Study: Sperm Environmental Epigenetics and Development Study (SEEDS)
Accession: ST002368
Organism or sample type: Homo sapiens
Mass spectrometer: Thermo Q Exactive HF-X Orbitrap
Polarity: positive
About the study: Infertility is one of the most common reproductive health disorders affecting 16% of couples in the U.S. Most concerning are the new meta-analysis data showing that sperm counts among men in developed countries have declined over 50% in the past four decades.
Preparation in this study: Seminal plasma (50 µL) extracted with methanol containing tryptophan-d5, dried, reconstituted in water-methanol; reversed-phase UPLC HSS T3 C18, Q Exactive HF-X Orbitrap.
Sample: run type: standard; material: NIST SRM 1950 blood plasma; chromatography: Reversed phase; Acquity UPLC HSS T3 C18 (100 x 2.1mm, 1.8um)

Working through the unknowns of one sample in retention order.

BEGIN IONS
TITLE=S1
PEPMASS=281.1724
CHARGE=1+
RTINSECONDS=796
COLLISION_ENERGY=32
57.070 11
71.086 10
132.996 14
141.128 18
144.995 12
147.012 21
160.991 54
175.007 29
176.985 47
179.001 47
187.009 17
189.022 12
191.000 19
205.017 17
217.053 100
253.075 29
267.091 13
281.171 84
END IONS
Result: Fragments with one fitting formula: 141.128 C9H17O+, 71.086 C5H11+, 57.070 C4H9+.

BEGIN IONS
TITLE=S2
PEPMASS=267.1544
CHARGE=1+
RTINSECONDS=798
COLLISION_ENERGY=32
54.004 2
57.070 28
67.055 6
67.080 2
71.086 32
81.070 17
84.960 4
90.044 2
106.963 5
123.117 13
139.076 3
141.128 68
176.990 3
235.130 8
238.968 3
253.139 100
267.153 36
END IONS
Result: Fragments with one fitting formula: 141.128 C9H17O+, 123.117 C9H15+, 81.070 C6H9+, 71.086 C5H11+, 67.055 C5H7+, 57.070 C4H9+. Formula candidates: C10H23N2O6+ 0.31.

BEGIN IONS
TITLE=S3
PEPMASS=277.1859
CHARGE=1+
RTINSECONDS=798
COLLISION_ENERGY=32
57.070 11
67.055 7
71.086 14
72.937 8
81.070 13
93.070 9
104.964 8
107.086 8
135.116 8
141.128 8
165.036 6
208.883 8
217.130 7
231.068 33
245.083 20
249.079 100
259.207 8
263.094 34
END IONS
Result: Fragments with one fitting formula: 71.086 C5H11+, 67.055 C5H7+, 57.070 C4H9+. The spectrum may be mixed.

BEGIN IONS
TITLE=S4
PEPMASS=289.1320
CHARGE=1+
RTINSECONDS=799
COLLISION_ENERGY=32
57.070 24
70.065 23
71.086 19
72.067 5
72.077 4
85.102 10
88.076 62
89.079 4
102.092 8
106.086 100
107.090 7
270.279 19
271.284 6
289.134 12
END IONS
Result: Fragments with one fitting formula: 106.086 C4H12NO2+, 102.092 C5H12NO+, 88.076 C4H10NO+, 85.102 C6H13+, 71.086 C5H11+, 70.065 C4H8N+, 57.070 C4H9+. Possible markers: 70.065 (proline immonium). The spectrum may be mixed.

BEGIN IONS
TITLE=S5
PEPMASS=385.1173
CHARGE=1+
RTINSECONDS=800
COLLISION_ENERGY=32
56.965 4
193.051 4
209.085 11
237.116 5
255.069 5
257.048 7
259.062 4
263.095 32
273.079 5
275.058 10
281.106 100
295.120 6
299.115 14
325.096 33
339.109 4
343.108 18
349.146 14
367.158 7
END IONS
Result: Mass differences fit C2H4O2 to 325.096. Formula candidates: C15H21N4O6S+ 0.29. The spectrum may be mixed.

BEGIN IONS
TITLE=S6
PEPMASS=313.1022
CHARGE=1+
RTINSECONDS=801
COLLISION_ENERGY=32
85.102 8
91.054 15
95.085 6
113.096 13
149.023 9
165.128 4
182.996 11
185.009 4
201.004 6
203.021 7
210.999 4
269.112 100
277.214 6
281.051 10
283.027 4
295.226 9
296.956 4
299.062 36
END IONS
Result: Mass differences fit CO2 to 269.112. Fragments with one fitting formula: 113.096 C7H13O+, 91.054 C7H7+, 85.102 C6H13+. Possible markers: 91.054 (benzyl or tropylium). The spectrum may be mixed.

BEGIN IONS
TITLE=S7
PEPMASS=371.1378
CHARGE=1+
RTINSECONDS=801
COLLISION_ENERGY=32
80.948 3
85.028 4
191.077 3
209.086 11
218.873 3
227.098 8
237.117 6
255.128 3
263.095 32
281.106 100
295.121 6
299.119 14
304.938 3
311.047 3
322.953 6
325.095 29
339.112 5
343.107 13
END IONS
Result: Mass differences fit C2H4 to 343.107, C2H6O to 325.095, C6H10O5 to 209.086.

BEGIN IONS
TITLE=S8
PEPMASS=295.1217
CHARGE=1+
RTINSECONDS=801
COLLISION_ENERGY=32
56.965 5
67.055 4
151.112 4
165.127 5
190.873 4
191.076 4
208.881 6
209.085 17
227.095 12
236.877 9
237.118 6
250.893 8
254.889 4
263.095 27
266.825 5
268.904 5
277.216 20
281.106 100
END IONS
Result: Fragments with one fitting formula: 165.127 C11H17O+. Formula candidates: C12H23O6S+ 0.15. The spectrum may be mixed.

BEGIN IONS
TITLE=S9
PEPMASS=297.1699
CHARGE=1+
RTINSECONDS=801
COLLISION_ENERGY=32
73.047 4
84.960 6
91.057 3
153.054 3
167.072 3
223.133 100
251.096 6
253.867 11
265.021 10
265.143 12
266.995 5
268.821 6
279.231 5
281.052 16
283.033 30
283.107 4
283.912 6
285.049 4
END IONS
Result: Tentative composition C16H25O5+. This spectrum alone may not be enough to confirm it.
Assigned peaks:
265.143: C15H21O4+ loss of CH4O
223.133: C13H19O3+ loss of C3H6O2

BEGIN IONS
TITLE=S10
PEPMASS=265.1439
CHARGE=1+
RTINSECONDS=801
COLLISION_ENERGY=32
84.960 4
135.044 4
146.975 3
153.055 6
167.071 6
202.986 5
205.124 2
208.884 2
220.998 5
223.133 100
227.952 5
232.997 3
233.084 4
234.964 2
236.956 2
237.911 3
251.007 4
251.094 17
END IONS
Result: Tentative composition C15H21O4+.
Assigned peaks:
223.133: C13H19O3+ loss of C2H2O
167.071: C9H11O3+ loss of C6H10O
153.055: C8H9O3+

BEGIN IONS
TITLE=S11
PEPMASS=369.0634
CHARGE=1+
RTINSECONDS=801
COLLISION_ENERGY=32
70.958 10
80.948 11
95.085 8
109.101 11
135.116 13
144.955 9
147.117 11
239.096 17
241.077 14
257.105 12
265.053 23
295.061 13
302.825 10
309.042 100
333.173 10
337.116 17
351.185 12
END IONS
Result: Mass differences fit C2H4O2 to 309.042. Fragments with one fitting formula: 147.117 C11H15+, 109.101 C8H13+. The spectrum may be mixed.

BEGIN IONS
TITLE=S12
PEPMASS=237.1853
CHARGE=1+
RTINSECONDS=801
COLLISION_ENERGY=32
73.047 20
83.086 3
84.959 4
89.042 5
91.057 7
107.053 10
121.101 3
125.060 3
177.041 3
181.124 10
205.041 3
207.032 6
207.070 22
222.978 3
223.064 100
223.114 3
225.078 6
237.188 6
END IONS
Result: Likely siloxane background ion. The spectrum may be mixed.

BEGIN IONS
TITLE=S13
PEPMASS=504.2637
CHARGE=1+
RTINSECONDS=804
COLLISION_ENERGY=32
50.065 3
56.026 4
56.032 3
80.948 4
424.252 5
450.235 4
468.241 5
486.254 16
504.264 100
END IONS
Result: Mass differences fit H2O to 486.254. Formula candidates: C24H42NO8S+ 0.15.

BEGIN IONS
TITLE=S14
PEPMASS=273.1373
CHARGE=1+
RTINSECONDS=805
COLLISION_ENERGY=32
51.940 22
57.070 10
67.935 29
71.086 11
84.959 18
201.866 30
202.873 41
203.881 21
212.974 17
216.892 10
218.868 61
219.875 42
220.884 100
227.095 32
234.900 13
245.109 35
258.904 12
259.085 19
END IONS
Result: Mass differences fit C2H6O to 227.095. Fragments with one fitting formula: 71.086 C5H11+, 57.070 C4H9+. The spectrum may be mixed.

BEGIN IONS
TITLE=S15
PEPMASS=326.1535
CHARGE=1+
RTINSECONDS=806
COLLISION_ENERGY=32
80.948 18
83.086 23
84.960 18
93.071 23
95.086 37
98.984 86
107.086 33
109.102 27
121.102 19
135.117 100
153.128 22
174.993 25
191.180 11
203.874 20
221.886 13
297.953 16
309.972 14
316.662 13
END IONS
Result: Fragments with one fitting formula: 135.117 C10H15+, 121.102 C9H13+, 109.102 C8H13+, 107.086 C8H11+, 95.086 C7H11+, 83.086 C6H11+. The spectrum may be mixed.

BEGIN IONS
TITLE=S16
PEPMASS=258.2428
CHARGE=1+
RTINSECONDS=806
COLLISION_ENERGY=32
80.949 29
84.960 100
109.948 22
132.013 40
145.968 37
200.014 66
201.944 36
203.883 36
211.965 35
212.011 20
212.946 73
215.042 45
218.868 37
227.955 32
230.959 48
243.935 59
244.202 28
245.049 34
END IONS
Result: Tentative composition C15H32NO2+. Much of the strong signal is not assigned to this ion. The spectrum may be mixed.

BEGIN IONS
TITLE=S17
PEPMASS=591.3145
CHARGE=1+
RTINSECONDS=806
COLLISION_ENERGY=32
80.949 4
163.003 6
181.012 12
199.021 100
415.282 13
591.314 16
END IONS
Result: Tentatively chenodeoxycholoyl-24-O-(beta-glucuronate), CC(CCC(=O)OC1OC(C(=O)O)C(O)C(O)C1O)C1CCC2C3C(O)CC4CC(O)CCC4(C)C3CCC12C or a related isomer (C30H48O10, [M+Na]+).
Assigned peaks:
591.314: C30H48NaO10+ (precursor)
415.282: C24H40NaO4+
199.021: C6H8NaO6+
181.012: C6H6NaO5+
Ranked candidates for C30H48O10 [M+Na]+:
chenodeoxycholoyl-24-O-(beta-glucuronate), CC(CCC(=O)OC1OC(C(=O)O)C(O)C(O)C1O)C1CCC2C3C(O)CC4CC(O)CCC4(C)C3CCC12C (0.24)
CC(CCC(=O)O)C1CCC2C3C(O)CC4CC(OC5OC(C(=O)O)C(O)C(O)C5O)CCC4(C)C3CCC12C (0.07)
hyodeoxycholoyl-24-O-(beta-glucuronate), CC(CCC(=O)OC1OC(C(=O)O)C(O)C(O)C1O)C1CCC2C3CC(O)C4CC(O)CCC4(C)C3CCC12C (0.06)
hyodeoxycholate 6-O-(beta-glucuronate), CC(CCC(=O)O)C1CCC2C3CC(OC4OC(C(=O)O)C(O)C(O)C4O)C4CC(O)CCC4(C)C3CCC12C (0.05)
not listed (0.58)

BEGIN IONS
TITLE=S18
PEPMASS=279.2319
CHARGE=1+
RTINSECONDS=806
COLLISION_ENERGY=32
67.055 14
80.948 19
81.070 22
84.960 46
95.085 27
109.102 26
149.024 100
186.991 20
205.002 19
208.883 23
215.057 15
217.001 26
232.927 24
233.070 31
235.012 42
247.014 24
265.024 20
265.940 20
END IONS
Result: Tentative composition C18H31O2+. The spectrum may be mixed.

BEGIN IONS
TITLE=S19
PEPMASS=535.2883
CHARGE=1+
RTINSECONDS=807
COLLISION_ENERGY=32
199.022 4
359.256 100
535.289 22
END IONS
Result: Tentative composition C27H44NaO9+.
Assigned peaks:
535.289: C27H44NaO9+ (precursor)
359.256: C21H36NaO3+
199.022: C6H8NaO6+

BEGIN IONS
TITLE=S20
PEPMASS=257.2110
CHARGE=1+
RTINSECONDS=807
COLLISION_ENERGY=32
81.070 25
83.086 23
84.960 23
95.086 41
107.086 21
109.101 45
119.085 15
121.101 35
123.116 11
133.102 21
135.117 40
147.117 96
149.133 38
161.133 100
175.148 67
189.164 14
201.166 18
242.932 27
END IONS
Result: Tentative composition C15H29O3+. The spectrum may be mixed.
Assigned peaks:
189.164: C14H21+ loss of CH8O3
175.148: C13H19+ loss of C2H10O3
161.133: C12H17+ loss of C3H12O3
135.117: C10H15+
133.102: C10H13+
123.116: C9H15+
121.101: C9H13+
119.085: C9H11+
109.101: C8H13+
107.086: C8H11+
95.086: C7H11+
83.086: C6H11+
81.070: C6H9+
Ranked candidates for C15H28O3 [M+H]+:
CC1CCC2C(C)CCC(C(C)CO)C2(O)CO1 (0.14)
CC(C)C(O)C1CCC2(C)C(O)CCC(C)(O)C12 (0.08)
CC1C(C)(O)CCC2C(C(C)(O)CO)CCC21C (0.05)
not listed (0.73)

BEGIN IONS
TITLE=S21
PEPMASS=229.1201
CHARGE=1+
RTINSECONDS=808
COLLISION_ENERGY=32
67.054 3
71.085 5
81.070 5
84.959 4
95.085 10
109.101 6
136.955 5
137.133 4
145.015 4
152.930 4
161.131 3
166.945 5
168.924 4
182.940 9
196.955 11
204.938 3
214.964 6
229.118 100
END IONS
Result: Fragments with one fitting formula: 137.133 C10H17+, 109.101 C8H13+, 81.070 C6H9+, 71.085 C5H11+, 67.054 C5H7+.

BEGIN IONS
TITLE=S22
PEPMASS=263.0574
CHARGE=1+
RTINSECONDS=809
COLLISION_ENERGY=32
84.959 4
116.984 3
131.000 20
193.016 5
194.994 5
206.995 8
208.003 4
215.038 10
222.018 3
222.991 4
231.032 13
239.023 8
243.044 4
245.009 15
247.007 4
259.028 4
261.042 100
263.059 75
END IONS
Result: Formula candidates: C13H12ClN2O2+ 0.19. The spectrum may be mixed.

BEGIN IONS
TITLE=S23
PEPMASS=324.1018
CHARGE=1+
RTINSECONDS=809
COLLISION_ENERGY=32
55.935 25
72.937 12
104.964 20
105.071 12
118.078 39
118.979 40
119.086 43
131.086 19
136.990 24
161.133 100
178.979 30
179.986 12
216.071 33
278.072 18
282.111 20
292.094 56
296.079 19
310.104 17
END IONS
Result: Fragments with one fitting formula: 161.133 C12H17+, 119.086 C9H11+.

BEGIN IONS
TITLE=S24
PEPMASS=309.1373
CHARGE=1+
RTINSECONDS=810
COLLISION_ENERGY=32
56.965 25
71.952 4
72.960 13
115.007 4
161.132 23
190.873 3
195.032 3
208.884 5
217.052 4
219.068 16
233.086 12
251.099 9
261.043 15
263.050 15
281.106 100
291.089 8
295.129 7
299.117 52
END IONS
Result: Reads as calcium adduct ion (CaC16H24NONa+).

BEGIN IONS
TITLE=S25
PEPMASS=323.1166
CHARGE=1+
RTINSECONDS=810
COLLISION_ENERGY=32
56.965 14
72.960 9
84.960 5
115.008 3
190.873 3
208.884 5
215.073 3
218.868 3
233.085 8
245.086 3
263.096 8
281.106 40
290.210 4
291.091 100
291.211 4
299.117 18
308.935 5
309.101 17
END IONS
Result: Mass differences fit CH4O to 291.091, C2H2O to 281.106.
